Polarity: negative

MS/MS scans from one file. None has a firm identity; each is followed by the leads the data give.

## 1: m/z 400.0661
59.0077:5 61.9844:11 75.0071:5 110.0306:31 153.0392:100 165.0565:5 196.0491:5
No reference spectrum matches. Formula candidates: C11H18N3O11S-, score 0.12. By mass alone: 75.0071 C2H3O3-.

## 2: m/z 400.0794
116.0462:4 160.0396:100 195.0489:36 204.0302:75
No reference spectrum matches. Formula candidates: C18H14N3O8-, score 0.37.

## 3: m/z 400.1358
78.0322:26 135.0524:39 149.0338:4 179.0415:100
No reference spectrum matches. Formula candidates: C16H22N3O9-, score 0.37.

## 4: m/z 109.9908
40.0139:6 41.9975:70[CNO- loss of H4O2S] 50.0010:6 67.0273:18 79.9526:100 80.9632:65[HO3S- loss of CH3N]
Composition CH4NO3S-; not identified further. Estimated probability 0.99.

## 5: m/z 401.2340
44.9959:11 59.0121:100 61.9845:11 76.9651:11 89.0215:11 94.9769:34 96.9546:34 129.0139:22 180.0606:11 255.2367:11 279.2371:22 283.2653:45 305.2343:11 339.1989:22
Composition C24H33O5-; not identified further. Some main peaks are unassigned, so the spectrum may be mixed.

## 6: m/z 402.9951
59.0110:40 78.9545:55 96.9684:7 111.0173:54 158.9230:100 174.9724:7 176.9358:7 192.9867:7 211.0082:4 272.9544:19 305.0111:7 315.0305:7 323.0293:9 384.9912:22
Likely Uridine 5'-diphosphate, O=c1ccn(C2OC(COP(=O)(O)OP(=O)(O)O)C(O)C2O)c(=O)[nH]1 (C9H14N2O12P2, [M-H]-). Some main peaks are unassigned, so the spectrum may be mixed.

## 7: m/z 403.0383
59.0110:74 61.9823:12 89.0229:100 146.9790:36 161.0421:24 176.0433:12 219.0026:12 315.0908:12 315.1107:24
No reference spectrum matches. Formula candidates: C13H15N4O7S2-, score 0.37. By mass alone: 89.0229 C3H5O3-. Commonly read as 89.0229 (lactate), though other structures fit.

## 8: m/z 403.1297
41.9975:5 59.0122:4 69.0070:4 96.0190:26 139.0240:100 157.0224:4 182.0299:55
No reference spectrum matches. Formula candidates: C15H23N4O7S-, score 0.10.

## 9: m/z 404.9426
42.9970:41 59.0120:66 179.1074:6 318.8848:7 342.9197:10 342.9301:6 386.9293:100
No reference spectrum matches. No confident formula. Losses from the precursor: H2O to 386.9293. By mass alone: 59.0120 C2H3O2-.

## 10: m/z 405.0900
59.0088:80 78.9545:40 96.0037:61 113.0310:40 115.0040:40 131.0457:80[C4H7N2O3-] 132.0304:61 168.0240:61 179.1055:40[C11H15O2-] 212.0142:100[C3H6N3O8-] 317.0609:40[C11H13N2O9- loss of C2H4N2O2] 326.0548:61 344.0714:40[C12H14N3O9- loss of CH3NO2] 386.9235:100
Best ion formula, uncertain: C13H17N4O11-. Estimated probability 0.58.
Candidates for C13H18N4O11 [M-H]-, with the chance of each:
NC(=O)NC(CC(=O)O)C(=O)NC(CC(=O)O)C(=O)NC(CC(=O)O)C(=O)O (in silico) (0.13)
not listed (0.87)

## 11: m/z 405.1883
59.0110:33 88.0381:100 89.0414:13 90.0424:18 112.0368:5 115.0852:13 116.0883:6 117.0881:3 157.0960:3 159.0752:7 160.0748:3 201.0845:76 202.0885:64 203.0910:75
The ion at 202.0885 would be the monomer if this is a proton-bound dimer. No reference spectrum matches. No confident formula. By mass alone: 115.0852 C5H11N2O-, 88.0381 C3H6NO2-.

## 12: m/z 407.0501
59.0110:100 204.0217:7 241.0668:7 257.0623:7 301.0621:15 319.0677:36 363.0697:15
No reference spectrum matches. Formula candidates: C16H15N4O5S2-, score 0.16.

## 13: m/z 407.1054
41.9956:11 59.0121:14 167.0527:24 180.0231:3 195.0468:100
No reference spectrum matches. Formula candidates: C13H19N4O11-, score 0.17. By mass alone: 59.0121 C2H3O2-.

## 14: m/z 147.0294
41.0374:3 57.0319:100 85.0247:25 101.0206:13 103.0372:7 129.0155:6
Best ion formula, uncertain: C5H7O5-. This spectrum alone may not be enough to confirm it. Some main peaks are unassigned, so the spectrum may be mixed.

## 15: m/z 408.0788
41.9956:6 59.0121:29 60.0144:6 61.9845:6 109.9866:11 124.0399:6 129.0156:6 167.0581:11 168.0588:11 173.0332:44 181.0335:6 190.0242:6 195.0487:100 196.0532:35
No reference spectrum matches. No confident formula. By mass alone: 124.0399 C6H6NO2-, 59.0121 C2H3O2-.

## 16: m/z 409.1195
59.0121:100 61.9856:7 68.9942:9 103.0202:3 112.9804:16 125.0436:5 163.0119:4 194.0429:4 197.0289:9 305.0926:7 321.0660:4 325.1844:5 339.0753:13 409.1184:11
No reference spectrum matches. Formula candidates: C20H20F3N2O2S-, score 0.34; C17H21N4O6S-, score 0.15. By mass alone: 59.0121 C2H3O2-.

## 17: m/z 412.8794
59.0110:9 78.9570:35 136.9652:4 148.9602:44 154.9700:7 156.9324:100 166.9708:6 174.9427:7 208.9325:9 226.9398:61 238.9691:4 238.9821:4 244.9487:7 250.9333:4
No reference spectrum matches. Formula candidates: C7H8BrCl2N2O9-, score 0.81. Under C7H8BrCl2N2O9-: assigned ions: 154.9700 C3H8BrO2-, 148.9602 C4H6BrO-, 78.9570 CClO2-.

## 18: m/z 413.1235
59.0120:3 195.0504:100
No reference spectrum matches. Formula candidates: C17H21N2O10-, score 0.12.

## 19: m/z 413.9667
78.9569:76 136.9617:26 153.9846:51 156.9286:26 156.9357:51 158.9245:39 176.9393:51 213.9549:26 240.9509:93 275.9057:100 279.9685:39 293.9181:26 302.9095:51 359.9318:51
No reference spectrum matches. No confident formula. Losses from the precursor: 3 H2O to 359.9318.

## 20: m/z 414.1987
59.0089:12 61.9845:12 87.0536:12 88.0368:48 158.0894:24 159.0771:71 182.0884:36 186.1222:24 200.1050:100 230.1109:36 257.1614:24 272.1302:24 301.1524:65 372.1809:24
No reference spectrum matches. No confident formula. Losses from the precursor: C2H2O to 372.1809.

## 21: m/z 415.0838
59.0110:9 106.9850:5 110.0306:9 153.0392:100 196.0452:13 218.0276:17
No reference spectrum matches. No confident formula.

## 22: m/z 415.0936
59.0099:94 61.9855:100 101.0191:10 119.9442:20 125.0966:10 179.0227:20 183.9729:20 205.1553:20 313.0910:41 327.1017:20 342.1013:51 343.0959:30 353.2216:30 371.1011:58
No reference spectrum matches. No confident formula. Losses from the precursor: CO2 to 371.1011. By mass alone: 125.0966 C8H13O-.

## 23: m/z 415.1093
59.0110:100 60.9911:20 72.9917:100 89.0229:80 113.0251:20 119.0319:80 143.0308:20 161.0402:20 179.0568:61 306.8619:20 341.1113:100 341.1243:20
Composition C14H23O14-; not identified further.

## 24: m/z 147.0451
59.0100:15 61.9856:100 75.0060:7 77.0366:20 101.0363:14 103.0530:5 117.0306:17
Best ion formula, uncertain: C9H7O2-. Some main peaks are unassigned, so the spectrum may be mixed.

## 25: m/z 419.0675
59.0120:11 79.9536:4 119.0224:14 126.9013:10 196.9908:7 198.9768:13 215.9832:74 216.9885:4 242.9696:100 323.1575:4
Reads as inorganic or metal-containing ion. Estimated probability 0.80.

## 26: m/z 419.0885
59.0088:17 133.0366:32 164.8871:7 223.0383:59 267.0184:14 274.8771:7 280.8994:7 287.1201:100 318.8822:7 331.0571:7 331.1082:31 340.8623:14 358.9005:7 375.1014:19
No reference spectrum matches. Formula candidates: C15H20N2O10P-, score 0.12.

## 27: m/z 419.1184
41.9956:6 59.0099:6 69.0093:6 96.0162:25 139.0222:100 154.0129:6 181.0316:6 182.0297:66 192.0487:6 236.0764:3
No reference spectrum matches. No confident formula. By mass alone: 154.0129 C6H4NO4-, 69.0093 C2HN2O-.

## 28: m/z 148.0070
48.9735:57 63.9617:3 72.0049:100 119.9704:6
Best ion formula, uncertain: C4H6NO3S-.

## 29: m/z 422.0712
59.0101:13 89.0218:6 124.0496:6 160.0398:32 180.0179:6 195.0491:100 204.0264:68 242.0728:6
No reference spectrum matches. No confident formula.
